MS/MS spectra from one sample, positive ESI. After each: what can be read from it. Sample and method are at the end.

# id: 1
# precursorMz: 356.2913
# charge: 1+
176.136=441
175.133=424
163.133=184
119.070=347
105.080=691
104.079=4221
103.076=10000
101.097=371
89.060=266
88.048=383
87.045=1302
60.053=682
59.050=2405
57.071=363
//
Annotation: Ion C17H40NO6+, likely [M+NH4]+ of C17H36O6; structure open. What was isolated is the M+2 isotope of that ion. tR 59 s.

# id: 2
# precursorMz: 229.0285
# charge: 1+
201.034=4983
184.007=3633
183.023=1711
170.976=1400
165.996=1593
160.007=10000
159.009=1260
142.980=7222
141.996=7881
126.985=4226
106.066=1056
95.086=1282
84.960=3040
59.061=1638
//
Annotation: Reads as metal adduct ion. tR 53 s.

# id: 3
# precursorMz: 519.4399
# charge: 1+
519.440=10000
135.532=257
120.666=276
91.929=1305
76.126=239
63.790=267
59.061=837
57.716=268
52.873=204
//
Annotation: Best ion formula, uncertain: C31H60NaO4+. This ion alone may not settle the call. tR 55 s.

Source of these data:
Species: Homo sapiens
Acquired on: Q-Exactive
Preparation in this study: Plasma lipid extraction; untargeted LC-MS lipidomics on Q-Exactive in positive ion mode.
Method: positive mode LC-MS, Q-Exactive
Clinical group: normal control
Material: plasma
Data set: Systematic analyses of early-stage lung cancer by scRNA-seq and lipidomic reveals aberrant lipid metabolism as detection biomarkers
